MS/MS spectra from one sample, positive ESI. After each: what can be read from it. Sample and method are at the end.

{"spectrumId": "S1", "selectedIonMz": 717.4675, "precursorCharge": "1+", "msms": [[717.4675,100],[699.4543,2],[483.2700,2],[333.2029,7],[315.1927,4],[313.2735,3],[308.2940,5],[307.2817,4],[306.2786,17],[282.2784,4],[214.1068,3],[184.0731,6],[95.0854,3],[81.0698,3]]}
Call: Fragments with one fitting formula: 95.0854 C7H11+, 81.0698 C6H9+. tR 490 s.

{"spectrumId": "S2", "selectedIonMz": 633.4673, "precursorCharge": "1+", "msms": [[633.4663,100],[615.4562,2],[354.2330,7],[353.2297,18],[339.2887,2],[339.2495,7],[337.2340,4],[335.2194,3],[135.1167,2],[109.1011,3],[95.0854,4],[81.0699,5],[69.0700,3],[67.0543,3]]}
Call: Neutral losses: H2O to 615.4562. Fragments with one fitting formula: 135.1167 C10H15+, 109.1011 C8H13+, 95.0854 C7H11+, 81.0699 C6H9+, 69.0700 C5H9+, 67.0543 C5H7+. tR 492 s.

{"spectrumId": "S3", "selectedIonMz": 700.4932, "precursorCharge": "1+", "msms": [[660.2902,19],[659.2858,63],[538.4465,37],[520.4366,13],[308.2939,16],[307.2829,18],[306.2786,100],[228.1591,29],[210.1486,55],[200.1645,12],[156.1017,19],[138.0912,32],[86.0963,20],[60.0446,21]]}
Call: Tentatively Enniatin A, CCC(C)C1C(=O)OC(C(C)C)C(=O)N(C)C(C(C)CC)C(=O)OC(C(C)C)C(=O)N(C)C(C(C)CC)C(=O)OC(C(C)C)C(=O)N1C or a related isomer (C36H63N3O9, [M+NH4]+). The selected precursor is its M+1 isotope peak. (p = 0.61). tR 492 s.

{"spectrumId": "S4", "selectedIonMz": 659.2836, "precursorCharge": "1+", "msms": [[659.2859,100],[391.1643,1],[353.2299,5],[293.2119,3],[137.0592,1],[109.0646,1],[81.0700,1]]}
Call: Tentative composition C33H50NaO8P2+. This ion alone may not settle the call. (p = 0.60). tR 495 s.

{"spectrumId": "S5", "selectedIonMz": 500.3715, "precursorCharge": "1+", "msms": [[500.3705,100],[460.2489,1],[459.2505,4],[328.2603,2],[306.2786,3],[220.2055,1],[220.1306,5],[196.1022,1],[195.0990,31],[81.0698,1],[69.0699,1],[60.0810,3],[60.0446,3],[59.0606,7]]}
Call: Fragments with one fitting formula: 60.0810 C3H10N+, 60.0446 C2H6NO+, 59.0606 C2H7N2+. tR 508 s.

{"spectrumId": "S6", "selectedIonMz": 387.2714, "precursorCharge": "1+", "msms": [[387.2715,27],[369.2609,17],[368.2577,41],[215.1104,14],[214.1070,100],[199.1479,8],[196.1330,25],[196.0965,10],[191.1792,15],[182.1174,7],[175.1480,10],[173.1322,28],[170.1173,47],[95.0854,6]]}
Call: C24H36NO3+; most likely C24H35NO3 as [M+H]+. No structure assigned. The selected precursor is its M+1 isotope peak. (p = 0.85). tR 511 s.

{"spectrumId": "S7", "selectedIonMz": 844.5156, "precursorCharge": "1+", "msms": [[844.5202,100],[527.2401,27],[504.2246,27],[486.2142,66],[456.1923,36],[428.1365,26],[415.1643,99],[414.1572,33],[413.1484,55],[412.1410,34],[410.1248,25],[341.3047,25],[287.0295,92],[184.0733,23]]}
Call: Unknown. tR 512 s.

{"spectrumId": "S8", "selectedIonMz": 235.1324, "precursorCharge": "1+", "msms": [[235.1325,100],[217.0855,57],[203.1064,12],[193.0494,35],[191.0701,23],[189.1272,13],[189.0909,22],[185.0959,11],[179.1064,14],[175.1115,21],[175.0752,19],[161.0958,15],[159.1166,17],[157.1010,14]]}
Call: Neutral losses: CH4O to 203.1064, CH2O2 to 189.1272, C2H6O to 189.0909, C2H4O2 to 175.1115. Composition C14H19O3+; not identified further. Class: Pyrans. (p = 0.99). tR 512 s.
Ranked candidates for C14H18O3 [M+H]+: Phomenin B, CC=C(C)C=C(C)c1cc(OC)c(C)c(=O)o1 0.11; CC=C(C)C=C(C)c1oc(=O)cc(OC)c1C 0.07; other 0.82

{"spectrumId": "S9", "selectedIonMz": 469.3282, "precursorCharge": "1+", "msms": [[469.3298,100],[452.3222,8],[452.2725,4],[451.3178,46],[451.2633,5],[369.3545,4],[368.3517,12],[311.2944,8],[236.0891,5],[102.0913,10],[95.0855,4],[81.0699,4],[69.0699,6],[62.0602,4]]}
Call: Neutral losses: H2O to 451.3178. Tentative composition C28H46NaO4+. (p = 0.59). tR 514 s.

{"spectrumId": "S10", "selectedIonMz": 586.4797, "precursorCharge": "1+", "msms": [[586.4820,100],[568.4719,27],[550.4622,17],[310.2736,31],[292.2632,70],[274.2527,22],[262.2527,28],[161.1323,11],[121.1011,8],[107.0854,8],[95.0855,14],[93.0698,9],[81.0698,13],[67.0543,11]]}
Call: Fragments with one fitting formula: 161.1323 C12H17+, 107.0854 C8H11+, 95.0855 C7H11+, 93.0698 C7H9+, 81.0698 C6H9+, 67.0543 C5H7+. Formula candidates: C35H65NNaO4+ 0.14. tR 515 s.

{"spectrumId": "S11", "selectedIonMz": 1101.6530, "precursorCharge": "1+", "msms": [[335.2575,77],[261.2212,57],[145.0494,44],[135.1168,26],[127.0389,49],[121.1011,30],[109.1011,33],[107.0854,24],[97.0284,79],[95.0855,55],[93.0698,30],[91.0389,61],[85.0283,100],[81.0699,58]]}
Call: Fragments with one fitting formula: 145.0494 C6H9O4+, 127.0389 C6H7O3+, 109.1011 C8H13+, 97.0284 C5H5O2+, 95.0855 C7H11+, 91.0389 C3H7O3+, 85.0283 C4H5O2+, 81.0699 C6H9+. tR 516 s.

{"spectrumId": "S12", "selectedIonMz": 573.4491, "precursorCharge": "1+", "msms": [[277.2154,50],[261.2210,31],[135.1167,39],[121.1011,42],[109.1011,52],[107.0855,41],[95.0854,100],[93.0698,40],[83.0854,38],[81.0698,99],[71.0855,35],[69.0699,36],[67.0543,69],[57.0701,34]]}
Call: Fragments with one fitting formula: 135.1167 C10H15+, 109.1011 C8H13+, 107.0855 C8H11+, 95.0854 C7H11+, 93.0698 C7H9+, 83.0854 C6H11+, 81.0698 C6H9+, 67.0543 C5H7+. tR 525 s.

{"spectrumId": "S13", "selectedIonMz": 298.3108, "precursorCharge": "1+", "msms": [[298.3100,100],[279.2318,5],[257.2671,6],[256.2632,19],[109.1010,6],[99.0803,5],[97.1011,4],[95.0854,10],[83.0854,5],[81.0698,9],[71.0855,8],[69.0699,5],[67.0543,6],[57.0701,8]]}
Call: Neutral losses: C3H6 to 256.2632. Fragments: 256.2632 C16H34NO+, 95.0854 C7H11+, 81.0698 C6H9+, 57.0701 C4H9+. Tentative composition C19H40NO+. (p = 0.82). tR 526 s.

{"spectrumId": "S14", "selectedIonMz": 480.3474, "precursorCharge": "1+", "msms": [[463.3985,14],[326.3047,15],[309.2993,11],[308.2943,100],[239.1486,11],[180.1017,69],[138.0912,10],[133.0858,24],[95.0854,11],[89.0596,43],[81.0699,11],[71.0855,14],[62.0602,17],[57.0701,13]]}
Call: Fragments with one fitting formula: 138.0912 C8H12NO+, 133.0858 C6H13O3+, 95.0854 C7H11+, 89.0596 C4H9O2+, 81.0699 C6H9+, 71.0855 C5H11+, 62.0602 C2H8NO+, 57.0701 C4H9+. tR 527 s.

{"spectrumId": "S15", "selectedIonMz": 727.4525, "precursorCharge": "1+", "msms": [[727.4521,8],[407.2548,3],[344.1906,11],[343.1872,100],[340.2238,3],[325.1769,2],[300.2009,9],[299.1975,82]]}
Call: Formula candidates: C39H68O10P+ 0.33. tR 528 s.

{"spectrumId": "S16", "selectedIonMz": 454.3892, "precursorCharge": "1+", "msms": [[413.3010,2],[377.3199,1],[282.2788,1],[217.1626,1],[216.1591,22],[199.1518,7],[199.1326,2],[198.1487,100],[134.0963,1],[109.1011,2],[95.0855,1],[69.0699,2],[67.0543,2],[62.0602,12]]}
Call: Formula candidates: C27H52NO4+ 0.68. Top candidate: [M+H]+ of C27H51NO4. If C27H52NO4+: peaks explained: 216.1591 C11H22NO3+, 198.1487 C11H20NO2+, 62.0602 C2H8NO+. tR 530 s.

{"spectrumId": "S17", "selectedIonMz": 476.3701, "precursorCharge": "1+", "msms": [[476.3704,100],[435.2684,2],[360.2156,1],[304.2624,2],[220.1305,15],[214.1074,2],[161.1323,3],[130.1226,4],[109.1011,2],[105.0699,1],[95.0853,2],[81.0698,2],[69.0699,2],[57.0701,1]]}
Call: Fragments with one fitting formula: 161.1323 C12H17+, 130.1226 C7H16NO+, 109.1011 C8H13+, 105.0699 C8H9+, 95.0853 C7H11+, 81.0698 C6H9+, 69.0699 C5H9+, 57.0701 C4H9+. tR 531 s.

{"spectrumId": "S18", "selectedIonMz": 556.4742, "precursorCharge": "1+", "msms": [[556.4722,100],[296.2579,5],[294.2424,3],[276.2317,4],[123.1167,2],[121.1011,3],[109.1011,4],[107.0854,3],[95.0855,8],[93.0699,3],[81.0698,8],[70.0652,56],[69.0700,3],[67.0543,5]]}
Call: Main product ions: 95.0855 C7H11+, 81.0698 C6H9+, 70.0652 C4H8N+, 67.0543 C5H7+. Tentative composition C36H62NO3+. (p = 0.76). tR 532 s.

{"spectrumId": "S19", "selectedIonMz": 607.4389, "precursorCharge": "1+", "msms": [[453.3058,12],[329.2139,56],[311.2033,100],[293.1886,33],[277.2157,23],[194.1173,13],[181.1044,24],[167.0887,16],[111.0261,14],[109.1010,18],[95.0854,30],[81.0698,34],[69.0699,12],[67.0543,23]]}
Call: Fragments with one fitting formula: 109.1010 C8H13+, 95.0854 C7H11+, 81.0698 C6H9+, 69.0699 C5H9+, 67.0543 C5H7+. tR 539 s.

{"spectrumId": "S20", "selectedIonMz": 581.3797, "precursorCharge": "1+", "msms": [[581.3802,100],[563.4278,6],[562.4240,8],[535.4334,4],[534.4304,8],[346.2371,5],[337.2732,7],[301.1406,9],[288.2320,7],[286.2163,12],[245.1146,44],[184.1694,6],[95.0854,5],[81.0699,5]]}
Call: Fragments with one fitting formula: 95.0854 C7H11+, 81.0699 C6H9+. tR 546 s.

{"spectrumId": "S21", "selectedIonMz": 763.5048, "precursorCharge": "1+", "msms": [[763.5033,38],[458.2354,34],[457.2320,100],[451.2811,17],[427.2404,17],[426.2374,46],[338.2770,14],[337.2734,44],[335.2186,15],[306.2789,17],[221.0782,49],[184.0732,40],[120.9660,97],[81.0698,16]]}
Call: Fragments with one fitting formula: 81.0698 C6H9+. tR 547 s.

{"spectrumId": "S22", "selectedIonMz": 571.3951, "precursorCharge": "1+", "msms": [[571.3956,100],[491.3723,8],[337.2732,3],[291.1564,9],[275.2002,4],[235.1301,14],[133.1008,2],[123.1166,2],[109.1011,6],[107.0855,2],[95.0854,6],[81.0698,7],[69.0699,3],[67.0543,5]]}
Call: Tentative composition C33H56NaO6+. tR 551 s.

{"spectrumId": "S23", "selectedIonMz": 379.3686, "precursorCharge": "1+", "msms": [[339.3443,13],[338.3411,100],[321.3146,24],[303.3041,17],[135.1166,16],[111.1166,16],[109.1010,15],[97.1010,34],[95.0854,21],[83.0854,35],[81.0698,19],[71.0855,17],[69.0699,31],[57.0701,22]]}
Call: Fragments with one fitting formula: 111.1166 C8H15+, 97.1010 C7H13+, 95.0854 C7H11+, 83.0854 C6H11+, 81.0698 C6H9+, 71.0855 C5H11+, 69.0699 C5H9+, 57.0701 C4H9+. Formula candidates: C24H47N2O+ 0.41. tR 554 s.

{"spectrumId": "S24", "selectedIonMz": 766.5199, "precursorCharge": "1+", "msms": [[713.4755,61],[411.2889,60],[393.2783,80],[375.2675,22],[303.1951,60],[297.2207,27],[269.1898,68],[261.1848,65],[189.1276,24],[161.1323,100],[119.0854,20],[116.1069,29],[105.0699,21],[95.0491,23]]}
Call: Fragments with one fitting formula: 161.1323 C12H17+, 119.0854 C9H11+, 116.1069 C6H14NO+, 105.0699 C8H9+, 95.0491 C6H7O+. tR 559 s.

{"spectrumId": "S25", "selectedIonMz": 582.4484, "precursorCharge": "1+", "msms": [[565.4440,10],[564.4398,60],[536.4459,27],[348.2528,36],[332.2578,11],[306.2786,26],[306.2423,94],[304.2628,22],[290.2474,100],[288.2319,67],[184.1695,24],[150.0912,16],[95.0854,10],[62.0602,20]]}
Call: Fragments with one fitting formula: 150.0912 C9H12NO+, 95.0854 C7H11+, 62.0602 C2H8NO+. Formula candidates: C35H61NNaO4+ 0.13; C32H60N3O6+ 0.12. tR 563 s.

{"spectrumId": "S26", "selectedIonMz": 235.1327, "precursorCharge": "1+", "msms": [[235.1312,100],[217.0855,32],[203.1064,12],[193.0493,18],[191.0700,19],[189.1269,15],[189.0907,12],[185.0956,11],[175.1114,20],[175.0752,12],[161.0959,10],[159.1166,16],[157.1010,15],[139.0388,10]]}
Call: Neutral losses: CH4O to 203.1064, CH2O2 to 189.1269, C2H6O to 189.0907, C2H4O2 to 175.1114. Main product ions: 191.0700 C11H11O3+, 175.1114 C12H15O+, 159.1166 C12H15+. Composition C14H19O3+; not identified further. (p = 0.99). tR 564 s.
Ranked candidates for C14H18O3 [M+H]+: Phomenin B, CC=C(C)C=C(C)c1cc(OC)c(C)c(=O)o1 0.11; CC=C(C)C=C(C)c1oc(=O)cc(OC)c1C 0.07; other 0.82

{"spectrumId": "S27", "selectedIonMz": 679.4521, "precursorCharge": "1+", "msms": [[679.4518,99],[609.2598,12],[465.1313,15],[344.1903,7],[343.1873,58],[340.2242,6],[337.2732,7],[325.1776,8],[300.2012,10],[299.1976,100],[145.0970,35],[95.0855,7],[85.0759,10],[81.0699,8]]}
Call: Fragments with one fitting formula: 145.0970 C6H13N2O2+, 95.0855 C7H11+, 85.0759 C4H9N2+, 81.0699 C6H9+. tR 589 s.

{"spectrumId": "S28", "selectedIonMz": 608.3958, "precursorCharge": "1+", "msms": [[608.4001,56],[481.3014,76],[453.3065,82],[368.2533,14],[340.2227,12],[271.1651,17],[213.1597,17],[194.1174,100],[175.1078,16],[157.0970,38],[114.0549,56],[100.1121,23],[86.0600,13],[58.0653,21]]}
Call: Fragments with one fitting formula: 157.0970 C7H13N2O2+, 114.0549 C5H8NO2+, 100.1121 C6H14N+, 86.0600 C4H8NO+, 58.0653 C3H8N+. tR 593 s.

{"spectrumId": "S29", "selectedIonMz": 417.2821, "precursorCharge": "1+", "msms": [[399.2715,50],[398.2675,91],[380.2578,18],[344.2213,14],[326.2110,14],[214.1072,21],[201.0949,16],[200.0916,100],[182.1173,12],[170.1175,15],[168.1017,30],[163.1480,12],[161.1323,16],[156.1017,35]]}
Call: Neutral losses: H2O to 399.2715. C25H38NO4+; most likely C25H37NO4 as [M+H]+. No structure assigned. The selected precursor is its M+1 isotope peak. (p = 0.91). tR 600 s.

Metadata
Organism: Alternaria
Mass spectrometer: Q Exactive
Material: fungal culture extract
Extract: ethyl acetate
Time: 3 weeks
Method: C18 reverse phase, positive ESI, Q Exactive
Title: Chemical and Genetic Fungal Diversity
